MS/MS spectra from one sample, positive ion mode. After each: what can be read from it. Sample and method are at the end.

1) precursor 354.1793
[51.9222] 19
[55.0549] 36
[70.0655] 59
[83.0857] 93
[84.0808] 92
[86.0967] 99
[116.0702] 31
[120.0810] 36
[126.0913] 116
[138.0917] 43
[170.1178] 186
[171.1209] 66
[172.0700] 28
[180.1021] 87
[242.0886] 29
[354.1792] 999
Low-mass fragments fit 170.1178 C9H16NO2+, 138.0917 C8H12NO+, 126.0913 C7H12NO+, 120.0810 C8H10N+, 116.0702 C5H10NO2+, 86.0967 C5H12N+, 84.0808 C5H10N+, 83.0857 C6H11+, 70.0655 C4H8N+, 55.0549 C4H7+. No confident formula. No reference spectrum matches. RT 3.0 min.

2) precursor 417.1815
[55.0547] 176 C4H7+
[70.0654] 189 C4H8N+
[83.0857] 191 C6H11+
[84.0809] 157 C5H10N+
[86.0967] 94 C5H12N+
[107.0493] 999 C7H7O+
[126.0917] 278 C7H12NO+
[130.0652] 658 C9H8N+
[142.0751] 61
[146.0599] 78 C9H8NO+
[166.0865] 82 C9H12NO2+
[180.1021] 122 C10H14NO2+
[188.0709] 829 C11H10NO2+
[199.2350] 71
[205.0968] 64 C11H13N2O2+
[232.0969] 84 C13H14NO3+
[274.1064] 102
[280.1344] 76 C18H18NO2+
[292.1185] 109
[294.1134] 783 C18H16NO3+
[311.1400] 157 C18H19N2O3+
[389.8864] 66
[399.2010] 88
[400.1543] 205 C25H22NO4+
Ion C25H25N2O4+, likely [M+H]+ of C25H24N2O4; structure open. RT 3.2 min.

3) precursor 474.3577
[55.0549] 17 C4H7+
[70.0654] 26 C4H8N+
[81.0334] 22 C5H5O+
[81.0702] 11
[82.0660] 13 C5H8N+
[83.0855] 13 C6H11+
[84.0809] 24 C5H10N+
[86.0966] 17 C5H12N+
[100.0755] 55 C5H10NO+
[103.8550] 11
[126.0912] 27 C7H12NO+
[126.8379] 13
[128.0706] 275 C6H10NO2+
[133.1015] 11 C10H13+
[136.0862] 16
[140.1062] 14 C8H14NO+
[161.1328] 26 C12H17+
[166.0867] 13 C9H12NO2+
[168.1014] 24 C9H14NO2+
[180.1021] 188 C10H14NO2+
[182.0931] 129 C10H14O3+•
[182.1644] 13
[192.1997] 13
[192.9249] 13
[299.2374] 15 C21H31O+
[474.3581] 999 precursor
Ion formula probably C29H48NO4+. This ion alone may not settle the call. RT 3.3 min.

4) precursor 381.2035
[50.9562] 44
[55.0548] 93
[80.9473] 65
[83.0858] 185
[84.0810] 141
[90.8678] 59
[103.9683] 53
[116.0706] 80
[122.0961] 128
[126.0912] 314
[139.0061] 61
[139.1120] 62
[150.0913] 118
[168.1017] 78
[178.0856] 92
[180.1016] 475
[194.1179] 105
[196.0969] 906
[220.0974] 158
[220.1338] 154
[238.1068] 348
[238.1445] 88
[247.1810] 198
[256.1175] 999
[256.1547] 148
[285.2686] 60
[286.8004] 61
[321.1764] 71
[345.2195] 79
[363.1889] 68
Low-mass fragments fit 150.0913 C9H12NO+, 139.1120 C9H15O+, 126.0912 C7H12NO+, 122.0961 C8H12N+, 116.0706 C5H10NO2+, 84.0810 C5H10N+, 83.0858 C6H11+, 55.0548 C4H7+. No confident formula. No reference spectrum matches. RT 3.3 min.

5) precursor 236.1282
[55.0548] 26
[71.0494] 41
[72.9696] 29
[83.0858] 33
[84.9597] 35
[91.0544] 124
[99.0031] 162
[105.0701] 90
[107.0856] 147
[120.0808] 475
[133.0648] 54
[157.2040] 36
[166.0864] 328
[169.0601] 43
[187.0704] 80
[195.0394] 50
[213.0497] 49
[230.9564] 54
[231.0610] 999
Ion formula probably C13H18NO3+. Some main peaks are unassigned, so the spectrum may be mixed. RT 3.3 min.

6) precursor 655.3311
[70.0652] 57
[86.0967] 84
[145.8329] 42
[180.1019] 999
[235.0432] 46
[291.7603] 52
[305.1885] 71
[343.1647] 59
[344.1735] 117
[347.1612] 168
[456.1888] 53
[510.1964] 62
Low-mass fragments fit 86.0967 C5H12N+, 70.0652 C4H8N+. No confident formula. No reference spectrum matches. RT 3.3 min.

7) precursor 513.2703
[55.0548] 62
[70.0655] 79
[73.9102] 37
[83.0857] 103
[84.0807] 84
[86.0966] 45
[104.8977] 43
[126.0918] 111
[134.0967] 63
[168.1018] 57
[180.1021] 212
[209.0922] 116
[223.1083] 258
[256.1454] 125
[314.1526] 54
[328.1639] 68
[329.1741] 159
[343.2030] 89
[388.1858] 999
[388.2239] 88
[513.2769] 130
Low-mass fragments fit 134.0967 C9H12N+, 126.0918 C7H12NO+, 84.0807 C5H10N+, 83.0857 C6H11+, 70.0655 C4H8N+, 55.0548 C4H7+. Ranked ion formulas (unconfirmed): C27H37N4O6+ 0.09. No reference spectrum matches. RT 3.4 min.

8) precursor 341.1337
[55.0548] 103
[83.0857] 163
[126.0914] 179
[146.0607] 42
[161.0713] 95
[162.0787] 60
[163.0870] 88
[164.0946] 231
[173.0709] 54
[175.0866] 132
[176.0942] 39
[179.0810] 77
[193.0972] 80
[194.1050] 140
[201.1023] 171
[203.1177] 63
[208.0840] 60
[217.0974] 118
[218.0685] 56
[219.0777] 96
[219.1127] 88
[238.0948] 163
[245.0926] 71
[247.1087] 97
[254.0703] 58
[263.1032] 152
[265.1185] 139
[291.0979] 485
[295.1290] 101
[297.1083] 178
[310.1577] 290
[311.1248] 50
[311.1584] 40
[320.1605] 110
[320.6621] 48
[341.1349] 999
Mass differences fit CH2O2 to 295.1290, C6H10O5 to 179.0810, C6H12O6 to 161.0713. Low-mass fragments fit 126.0914 C7H12NO+, 83.0857 C6H11+, 55.0548 C4H7+. No confident formula. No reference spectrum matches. RT 3.4 min.

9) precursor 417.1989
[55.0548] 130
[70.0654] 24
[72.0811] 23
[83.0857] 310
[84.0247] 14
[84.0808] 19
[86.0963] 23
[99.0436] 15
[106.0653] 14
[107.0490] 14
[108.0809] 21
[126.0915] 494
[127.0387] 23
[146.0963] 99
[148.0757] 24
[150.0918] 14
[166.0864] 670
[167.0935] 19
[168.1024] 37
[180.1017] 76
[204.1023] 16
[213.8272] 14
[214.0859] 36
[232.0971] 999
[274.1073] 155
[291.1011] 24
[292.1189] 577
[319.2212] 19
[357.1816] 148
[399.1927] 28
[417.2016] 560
Low-mass fragments fit 146.0963 C10H12N+, 126.0915 C7H12NO+, 83.0857 C6H11+, 55.0548 C4H7+. Ranked ion formulas (unconfirmed): C20H30N2NaO6+ 0.13. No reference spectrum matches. RT 3.4 min.

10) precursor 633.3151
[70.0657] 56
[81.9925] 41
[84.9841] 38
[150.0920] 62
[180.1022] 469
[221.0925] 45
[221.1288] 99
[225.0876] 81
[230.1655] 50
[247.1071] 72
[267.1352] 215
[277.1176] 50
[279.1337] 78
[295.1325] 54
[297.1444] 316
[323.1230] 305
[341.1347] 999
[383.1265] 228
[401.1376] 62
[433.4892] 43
Low-mass fragments fit 150.0920 C9H12NO+, 70.0657 C4H8N+. Ranked ion formulas (unconfirmed): C29H50N2O11P+ 0.11. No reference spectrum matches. RT 3.4 min.

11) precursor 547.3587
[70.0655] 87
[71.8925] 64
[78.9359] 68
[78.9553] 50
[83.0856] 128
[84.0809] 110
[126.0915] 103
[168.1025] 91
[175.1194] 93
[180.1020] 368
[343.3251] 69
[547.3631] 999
Low-mass fragments fit 168.1025 C9H14NO2+, 126.0915 C7H12NO+, 84.0809 C5H10N+, 83.0856 C6H11+, 70.0655 C4H8N+. No confident formula. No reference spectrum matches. RT 3.5 min.

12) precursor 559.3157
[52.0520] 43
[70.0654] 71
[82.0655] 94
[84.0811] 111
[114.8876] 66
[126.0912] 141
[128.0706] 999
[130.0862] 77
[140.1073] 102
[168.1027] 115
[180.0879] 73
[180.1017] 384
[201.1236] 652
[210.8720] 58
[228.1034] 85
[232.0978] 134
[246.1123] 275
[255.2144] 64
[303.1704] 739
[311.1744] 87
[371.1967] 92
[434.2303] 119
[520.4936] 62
Low-mass fragments fit 140.1073 C8H14NO+, 130.0862 C6H12NO2+, 128.0706 C6H10NO2+, 126.0912 C7H12NO+, 84.0811 C5H10N+, 82.0655 C5H8N+, 70.0654 C4H8N+. No confident formula. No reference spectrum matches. RT 3.5 min.

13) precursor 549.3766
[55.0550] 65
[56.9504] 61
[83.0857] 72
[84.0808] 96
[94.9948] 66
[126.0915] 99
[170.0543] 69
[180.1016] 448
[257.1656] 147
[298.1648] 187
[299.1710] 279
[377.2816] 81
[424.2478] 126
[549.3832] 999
Low-mass fragments fit 126.0915 C7H12NO+, 84.0808 C5H10N+, 83.0857 C6H11+. No confident formula. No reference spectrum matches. RT 3.6 min.

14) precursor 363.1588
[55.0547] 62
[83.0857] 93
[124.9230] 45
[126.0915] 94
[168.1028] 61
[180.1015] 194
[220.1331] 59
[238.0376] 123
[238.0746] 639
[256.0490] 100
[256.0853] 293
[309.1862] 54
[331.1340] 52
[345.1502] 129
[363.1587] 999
Low-mass fragments fit 126.0915 C7H12NO+, 83.0857 C6H11+, 55.0547 C4H7+. No confident formula. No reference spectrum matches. RT 3.6 min.

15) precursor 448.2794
[55.0548] 44 C4H7+
[63.9744] 26
[83.0857] 123 C6H11+
[84.0812] 35
[126.0915] 155 C7H12NO+
[138.0917] 56 C8H12NO+
[140.1069] 36
[166.0865] 65 C9H12NO2+
[168.1021] 236 C9H14NO2+
[180.1018] 999 C10H14NO2+
[180.1262] 44
[245.1657] 50 C15H21N2O+
[255.2115] 51 C19H27+
[273.2207] 60 C19H29O+
[287.1747] 84 C17H23N2O2+
[293.1850] 37
[305.1865] 235 C17H25N2O3+
[430.2699] 205 C24H36N3O4+
[430.3317] 352
[448.2801] 83 precursor
Ion formula probably C24H38N3O5+. RT 3.7 min.

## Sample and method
Source: Homo sapiens
Acquired on: Q Exactive
Clinical group: rheumatoid arthritis
Time: 14 days before diet
Material: feces
Treatment: Rox diet
Dataset: Pilot Data - Human Rheumatoid arthritis
Repository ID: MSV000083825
